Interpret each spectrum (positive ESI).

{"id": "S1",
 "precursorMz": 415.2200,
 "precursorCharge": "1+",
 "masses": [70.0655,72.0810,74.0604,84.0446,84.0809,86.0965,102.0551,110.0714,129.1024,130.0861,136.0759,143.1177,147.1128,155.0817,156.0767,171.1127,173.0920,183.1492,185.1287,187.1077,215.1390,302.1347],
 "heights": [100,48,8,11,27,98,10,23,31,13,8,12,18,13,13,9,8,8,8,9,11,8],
 "ion": ["C4H8N+","C4H10N+","C3H8NO+","C4H6NO+","C5H10N+","C5H12N+","C4H8NO2+","C5H8N3+","","C6H12NO2+","C8H10NO+","C7H15N2O+","C6H15N2O2+","C7H11N2O2+","C6H10N3O2+","C8H15N2O2+","C7H13N2O3+","C10H19N2O+","C9H17N2O2+","C8H15N2O3+","C10H19N2O3+","C12H20N3O6+ (loss of C6H11NO)"]}
Result: Ion formula probably C18H31N4O7+. Retention time: 0.5 min.

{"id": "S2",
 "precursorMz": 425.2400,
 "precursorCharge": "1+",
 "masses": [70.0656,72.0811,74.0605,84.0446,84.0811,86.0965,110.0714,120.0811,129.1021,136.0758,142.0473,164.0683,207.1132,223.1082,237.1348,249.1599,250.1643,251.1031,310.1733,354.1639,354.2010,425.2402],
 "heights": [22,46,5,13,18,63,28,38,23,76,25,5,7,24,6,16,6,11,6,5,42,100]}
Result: Low-mass fragments fit 136.0758 C8H10NO+, 120.0811 C8H10N+, 110.0714 C5H8N3+, 86.0965 C5H12N+, 84.0811 C5H10N+, 84.0446 C4H6NO+, 74.0605 C3H8NO+, 72.0811 C4H10N+, 70.0656 C4H8N+. Retention time: 0.6 min.

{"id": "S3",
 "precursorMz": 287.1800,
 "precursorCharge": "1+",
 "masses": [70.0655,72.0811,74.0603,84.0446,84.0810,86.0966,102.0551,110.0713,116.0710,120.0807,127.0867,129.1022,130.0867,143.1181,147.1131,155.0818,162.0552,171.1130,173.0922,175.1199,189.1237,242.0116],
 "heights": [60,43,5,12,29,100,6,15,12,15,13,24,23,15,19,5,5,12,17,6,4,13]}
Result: Ion formula probably C13H24N3O4+. What was isolated is the M+1 isotope of that ion. Retention time: 0.7 min.

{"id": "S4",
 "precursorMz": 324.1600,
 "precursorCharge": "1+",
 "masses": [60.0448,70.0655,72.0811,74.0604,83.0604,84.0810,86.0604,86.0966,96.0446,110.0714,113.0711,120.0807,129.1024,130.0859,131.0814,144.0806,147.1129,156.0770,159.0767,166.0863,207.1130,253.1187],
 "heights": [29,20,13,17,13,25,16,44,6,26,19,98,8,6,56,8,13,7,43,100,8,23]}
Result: Low-mass fragments fit 159.0767 C6H11N2O3+, 147.1129 C6H15N2O2+, 144.0806 C10H10N+, 131.0814 C5H11N2O2+, 120.0807 C8H10N+, 113.0711 C5H9N2O+, 110.0714 C5H8N3+, 96.0446 C5H6NO+, 86.0966 C5H12N+, 86.0604 C4H8NO+, 84.0810 C5H10N+, 83.0604 C4H7N2+, 74.0604 C3H8NO+, 72.0811 C4H10N+, 70.0655 C4H8N+, 60.0448 C2H6NO+. Retention time: 0.7 min.

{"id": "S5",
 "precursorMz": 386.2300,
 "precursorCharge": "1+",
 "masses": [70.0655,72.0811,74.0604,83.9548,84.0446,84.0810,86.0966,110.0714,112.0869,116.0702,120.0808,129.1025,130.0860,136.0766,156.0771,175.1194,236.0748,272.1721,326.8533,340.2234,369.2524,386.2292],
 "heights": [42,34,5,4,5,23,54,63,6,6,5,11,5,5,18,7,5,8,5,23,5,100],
 "ion": ["C4H8N+","C4H10N+","C3H8NO+","","C4H6NO+","C5H10N+","C5H12N+","C5H8N3+","C5H10N3+","C5H10NO2+","C8H10N+","","C6H12NO2+","C8H10NO+","C6H10N3O2+","","","","","C17H30N3O4+ (loss of CH2O2)","","C18H32N3O6+ precursor"]}
Result: Ion formula probably C18H32N3O6+. Retention time: 0.9 min.

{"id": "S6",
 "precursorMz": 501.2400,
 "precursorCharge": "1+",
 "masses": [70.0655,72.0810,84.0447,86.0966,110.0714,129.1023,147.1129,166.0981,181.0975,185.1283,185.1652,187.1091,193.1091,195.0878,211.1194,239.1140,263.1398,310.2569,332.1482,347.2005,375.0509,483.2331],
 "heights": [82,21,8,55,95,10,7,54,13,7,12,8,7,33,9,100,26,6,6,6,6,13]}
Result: Low-mass fragments fit 147.1129 C6H15N2O2+, 110.0714 C5H8N3+, 86.0966 C5H12N+, 84.0447 C4H6NO+, 72.0810 C4H10N+, 70.0655 C4H8N+. Ranked ion formulas (unconfirmed): C18H37N4O12+, score 0.45. Retention time: 1.0 min.

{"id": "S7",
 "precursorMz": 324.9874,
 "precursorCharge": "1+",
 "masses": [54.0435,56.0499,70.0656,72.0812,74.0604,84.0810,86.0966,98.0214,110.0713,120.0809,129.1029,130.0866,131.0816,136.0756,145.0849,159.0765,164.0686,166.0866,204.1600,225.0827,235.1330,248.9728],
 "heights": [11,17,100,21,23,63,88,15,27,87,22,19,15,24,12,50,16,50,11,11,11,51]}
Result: Low-mass fragments fit 120.0809 C8H10N+, 110.0713 C5H8N3+, 86.0966 C5H12N+, 84.0810 C5H10N+, 74.0604 C3H8NO+, 72.0812 C4H10N+, 70.0656 C4H8N+, 56.0499 C3H6N+. Retention time: 1.1 min.

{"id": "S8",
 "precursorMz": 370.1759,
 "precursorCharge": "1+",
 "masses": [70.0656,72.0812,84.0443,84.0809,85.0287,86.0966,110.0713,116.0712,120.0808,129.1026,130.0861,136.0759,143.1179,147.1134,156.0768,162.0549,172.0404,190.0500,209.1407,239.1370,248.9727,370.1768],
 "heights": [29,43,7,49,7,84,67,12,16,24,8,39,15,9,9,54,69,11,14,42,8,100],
 "ion": ["C4H8N+","C4H10N+","C4H6NO+","C5H10N+","C4H5O2+","C5H12N+","C5H8N3+","C5H10NO2+","C8H10N+","","C6H12NO2+","C8H10NO+","C7H15N2O+","C6H15N2O2+","C6H10N3O2+","C9H8NO2+","","C10H8NO3+ (loss of C5H21N2NaOS)","C12H19NO2+•","C10H20N2NaO3+ (loss of C5H9NOS)","","C15H29N3NaO4S+ precursor"]}
Result: C15H29N3NaO4S+; most likely C15H29N3O4S as [M+Na]+. No structure assigned. Another ion of the same compound would help confirm this. Retention time: 1.2 min.

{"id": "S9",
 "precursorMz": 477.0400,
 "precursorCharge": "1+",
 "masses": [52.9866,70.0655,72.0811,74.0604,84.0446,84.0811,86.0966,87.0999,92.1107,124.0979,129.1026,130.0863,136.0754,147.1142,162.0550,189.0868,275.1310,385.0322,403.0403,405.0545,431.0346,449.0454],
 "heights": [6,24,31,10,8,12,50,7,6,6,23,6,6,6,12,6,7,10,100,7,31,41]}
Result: Losses from the precursor: CO to 449.0454, CH2O2 to 431.0346, C2H2O3 to 403.0403. Low-mass fragments fit 130.0863 C6H12NO2+, 86.0966 C5H12N+, 84.0811 C5H10N+, 84.0446 C4H6NO+, 74.0604 C3H8NO+, 72.0811 C4H10N+, 70.0655 C4H8N+. Ranked ion formulas (unconfirmed): C18H18N2NaO8S2+, score 0.24. Retention time: 1.2 min.

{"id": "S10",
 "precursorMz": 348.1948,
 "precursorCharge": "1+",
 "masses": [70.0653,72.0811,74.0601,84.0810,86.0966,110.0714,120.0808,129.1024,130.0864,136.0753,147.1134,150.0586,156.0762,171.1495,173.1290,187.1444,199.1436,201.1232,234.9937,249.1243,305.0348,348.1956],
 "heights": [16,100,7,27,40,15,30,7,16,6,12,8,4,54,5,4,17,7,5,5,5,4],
 "ion": ["C4H8N+","C4H10N+","C3H8NO+","C5H10N+","C5H12N+","C5H8N3+","C8H10N+","","C6H12NO2+","C8H10NO+","C6H15N2O2+","C5H12NO2S+ (loss of C10H18N2O2)","","C9H19N2O+ (loss of C6H11NO3S)","C8H17N2O2+ (loss of C7H13NO2S)","","C10H19N2O2+ (loss of C5H11NO2S)","C9H17N2O3+ (loss of C6H13NOS)","","","","C15H30N3O4S+ precursor"]}
Result: Tentatively Val-Val-Met, CSCCC(NC(=O)C(NC(=O)C(N)C(C)C)C(C)C)C(=O)O or a related isomer (C15H29N3O4S, [M+H]+). Retention time: 1.2 min.
Ranked candidates for C15H29N3O4S [M+H]+: 0.53 Val-Val-Met, CSCCC(NC(=O)C(NC(=O)C(N)C(C)C)C(C)C)C(=O)O; 0.47 something else

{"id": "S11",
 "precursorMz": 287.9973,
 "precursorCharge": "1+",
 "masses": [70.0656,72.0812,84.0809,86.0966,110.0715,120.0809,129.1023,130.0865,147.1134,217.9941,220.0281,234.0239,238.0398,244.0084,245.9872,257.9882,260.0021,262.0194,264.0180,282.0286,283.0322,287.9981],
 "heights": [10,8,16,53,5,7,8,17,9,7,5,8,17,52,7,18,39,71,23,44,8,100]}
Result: Losses from the precursor: CO to 260.0021, CH2O to 257.9882, C2H2O to 245.9872, CO2 to 244.0084. Low-mass fragments fit 86.0966 C5H12N+, 84.0809 C5H10N+, 72.0812 C4H10N+, 70.0656 C4H8N+. Retention time: 1.2 min.

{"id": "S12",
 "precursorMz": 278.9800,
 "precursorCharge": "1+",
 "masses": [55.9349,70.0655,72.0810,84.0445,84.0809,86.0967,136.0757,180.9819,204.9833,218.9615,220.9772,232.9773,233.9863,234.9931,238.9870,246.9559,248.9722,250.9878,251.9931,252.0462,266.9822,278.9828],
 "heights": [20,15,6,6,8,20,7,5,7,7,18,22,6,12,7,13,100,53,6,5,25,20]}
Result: Reads as inorganic or metal-containing ion. Retention time: 1.2 min.

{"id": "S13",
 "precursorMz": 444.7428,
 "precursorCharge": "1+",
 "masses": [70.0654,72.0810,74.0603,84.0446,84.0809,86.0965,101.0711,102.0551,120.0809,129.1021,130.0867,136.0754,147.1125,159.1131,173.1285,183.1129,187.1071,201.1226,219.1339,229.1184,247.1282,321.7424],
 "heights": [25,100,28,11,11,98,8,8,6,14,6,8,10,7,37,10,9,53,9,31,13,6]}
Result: Low-mass fragments fit 159.1131 C7H15N2O2+, 147.1125 C6H15N2O2+, 130.0867 C6H12NO2+, 120.0809 C8H10N+, 102.0551 C4H8NO2+, 101.0711 C4H9N2O+, 86.0965 C5H12N+, 84.0809 C5H10N+, 84.0446 C4H6NO+, 74.0603 C3H8NO+, 72.0810 C4H10N+, 70.0654 C4H8N+. Retention time: 1.3 min.

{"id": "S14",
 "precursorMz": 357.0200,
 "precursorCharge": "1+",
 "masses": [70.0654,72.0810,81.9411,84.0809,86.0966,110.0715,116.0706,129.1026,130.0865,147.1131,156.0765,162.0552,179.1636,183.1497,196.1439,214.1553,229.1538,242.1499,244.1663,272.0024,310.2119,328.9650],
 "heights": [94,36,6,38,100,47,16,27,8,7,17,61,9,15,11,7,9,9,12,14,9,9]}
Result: Low-mass fragments fit 156.0765 C6H10N3O2+, 147.1131 C6H15N2O2+, 130.0865 C6H12NO2+, 116.0706 C5H10NO2+, 110.0715 C5H8N3+, 86.0966 C5H12N+, 84.0809 C5H10N+, 72.0810 C4H10N+, 70.0654 C4H8N+. Retention time: 1.3 min.

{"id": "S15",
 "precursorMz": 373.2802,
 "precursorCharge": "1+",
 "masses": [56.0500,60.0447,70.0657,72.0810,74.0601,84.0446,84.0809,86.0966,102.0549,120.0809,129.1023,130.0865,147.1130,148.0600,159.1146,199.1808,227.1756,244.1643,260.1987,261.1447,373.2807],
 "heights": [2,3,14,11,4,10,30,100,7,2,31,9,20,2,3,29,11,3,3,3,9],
 "ion": ["","","C4H8N+","C4H10N+","","C4H6NO+","C5H10N+","C5H12N+","C4H8NO2+","","","C6H12NO2+","C6H15N2O2+","","","C11H23N2O+ (loss of C7H14N2O3)","C12H23N2O2+ (loss of C6H14N2O2)","","","","C18H37N4O4+ precursor"]}
Result: Tentatively Lys-Ile-Leu, CCC(C)C(NC(=O)C(N)CCCCN)C(=O)NC(CC(C)C)C(=O)O or a related isomer (C18H36N4O4, [M+H]+). Likely class: Polypeptides. Retention time: 1.5 min.

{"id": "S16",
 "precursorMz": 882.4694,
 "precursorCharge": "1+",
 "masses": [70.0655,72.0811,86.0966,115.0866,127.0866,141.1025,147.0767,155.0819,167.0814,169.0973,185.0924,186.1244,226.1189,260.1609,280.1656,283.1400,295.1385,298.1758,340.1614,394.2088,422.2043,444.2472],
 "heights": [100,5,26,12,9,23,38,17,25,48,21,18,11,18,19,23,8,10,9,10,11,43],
 "ion": ["C4H8N+","C4H10N+","C5H12N+","C5H11N2O+","C6H11N2O+","C7H13N2O+","C5H11N2O3+","C7H11N2O2+","C8H11N2O2+","C8H13N2O2+","C8H13N2O3+","C8H16N3O2+","C10H16N3O3+","","C14H22N3O3+","","","C14H24N3O4+","","","",""]}
Result: Ion formula probably C38H64N11O13+. Retention time: 2.4 min.

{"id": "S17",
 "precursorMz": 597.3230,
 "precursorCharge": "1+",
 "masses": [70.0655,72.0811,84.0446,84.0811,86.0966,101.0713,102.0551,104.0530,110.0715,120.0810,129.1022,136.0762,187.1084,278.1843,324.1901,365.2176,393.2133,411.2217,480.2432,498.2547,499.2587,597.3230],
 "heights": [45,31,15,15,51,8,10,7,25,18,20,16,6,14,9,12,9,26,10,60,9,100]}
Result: Low-mass fragments fit 136.0762 C8H10NO+, 120.0810 C8H10N+, 110.0715 C5H8N3+, 102.0551 C4H8NO2+, 101.0713 C4H9N2O+, 86.0966 C5H12N+, 84.0811 C5H10N+, 84.0446 C4H6NO+, 72.0811 C4H10N+, 70.0655 C4H8N+. Retention time: 2.6 min.

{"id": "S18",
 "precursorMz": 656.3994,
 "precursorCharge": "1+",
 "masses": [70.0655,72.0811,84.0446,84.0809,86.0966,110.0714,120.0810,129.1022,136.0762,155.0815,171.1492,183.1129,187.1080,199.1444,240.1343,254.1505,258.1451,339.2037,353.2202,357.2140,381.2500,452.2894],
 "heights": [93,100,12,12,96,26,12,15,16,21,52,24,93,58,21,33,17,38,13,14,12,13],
 "ion": ["C4H8N+","C4H10N+","C4H6NO+","C5H10N+","C5H12N+","C5H8N3+","C8H10N+","","C8H10NO+","C7H11N2O2+","C9H19N2O+","C9H15N2O2+","C8H15N2O3+","C10H19N2O2+","C11H18N3O3+","C12H20N3O3+","C11H20N3O4+","C16H27N4O4+","","","",""]}
Result: Ion formula probably C30H54N7O9+. Another ion of the same compound would help confirm this. Retention time: 2.7 min.

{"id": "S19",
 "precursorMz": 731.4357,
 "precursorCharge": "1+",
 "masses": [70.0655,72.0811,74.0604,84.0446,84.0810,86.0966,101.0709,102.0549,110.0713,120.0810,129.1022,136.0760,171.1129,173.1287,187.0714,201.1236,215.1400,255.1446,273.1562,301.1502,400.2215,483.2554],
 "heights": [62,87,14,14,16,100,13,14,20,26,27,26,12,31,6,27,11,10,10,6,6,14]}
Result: Low-mass fragments fit 173.1287 C8H17N2O2+, 171.1129 C8H15N2O2+, 136.0760 C8H10NO+, 120.0810 C8H10N+, 110.0713 C5H8N3+, 102.0549 C4H8NO2+, 101.0709 C4H9N2O+, 86.0966 C5H12N+, 84.0810 C5H10N+, 84.0446 C4H6NO+, 74.0604 C3H8NO+, 72.0811 C4H10N+, 70.0655 C4H8N+. Retention time: 3.0 min.

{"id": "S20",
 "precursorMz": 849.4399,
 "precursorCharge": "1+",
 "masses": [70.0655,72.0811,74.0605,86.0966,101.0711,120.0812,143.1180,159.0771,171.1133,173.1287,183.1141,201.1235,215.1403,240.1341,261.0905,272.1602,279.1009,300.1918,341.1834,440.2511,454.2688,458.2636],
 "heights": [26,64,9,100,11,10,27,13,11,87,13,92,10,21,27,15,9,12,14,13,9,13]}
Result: Low-mass fragments fit 173.1287 C8H17N2O2+, 171.1133 C8H15N2O2+, 143.1180 C7H15N2O+, 120.0812 C8H10N+, 101.0711 C4H9N2O+, 86.0966 C5H12N+, 74.0605 C3H8NO+, 72.0811 C4H10N+, 70.0655 C4H8N+. Retention time: 3.1 min.

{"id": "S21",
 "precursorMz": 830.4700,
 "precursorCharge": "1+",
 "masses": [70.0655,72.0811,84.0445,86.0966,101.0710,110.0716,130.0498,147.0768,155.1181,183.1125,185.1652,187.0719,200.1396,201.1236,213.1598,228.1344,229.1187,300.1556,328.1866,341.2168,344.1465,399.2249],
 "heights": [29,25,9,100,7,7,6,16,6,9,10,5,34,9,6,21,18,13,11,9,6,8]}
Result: Ion formula probably C37H65N8O13+. What was isolated is the M+1 isotope of that ion. Retention time: 3.1 min.

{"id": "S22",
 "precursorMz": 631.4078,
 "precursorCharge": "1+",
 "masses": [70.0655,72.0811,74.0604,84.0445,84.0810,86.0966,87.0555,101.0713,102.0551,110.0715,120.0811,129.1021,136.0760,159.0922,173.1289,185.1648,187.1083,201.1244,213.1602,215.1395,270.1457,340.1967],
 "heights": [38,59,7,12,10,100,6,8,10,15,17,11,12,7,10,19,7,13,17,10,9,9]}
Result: Low-mass fragments fit 173.1289 C8H17N2O2+, 159.0922 C10H11N2+, 136.0760 C8H10NO+, 120.0811 C8H10N+, 110.0715 C5H8N3+, 102.0551 C4H8NO2+, 101.0713 C4H9N2O+, 87.0555 C3H7N2O+, 86.0966 C5H12N+, 84.0810 C5H10N+, 84.0445 C4H6NO+, 74.0604 C3H8NO+, 72.0811 C4H10N+, 70.0655 C4H8N+. Retention time: 3.2 min.

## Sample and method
Sample origin: Mus musculus
MS platform: Q Exactive
Preparation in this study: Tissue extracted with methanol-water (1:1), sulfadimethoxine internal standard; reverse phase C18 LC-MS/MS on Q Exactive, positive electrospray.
Extract: methanol-water (1:1)
Material: caecum
Method: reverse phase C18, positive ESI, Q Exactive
Study: ABX 3D Mouse Plates 1-16
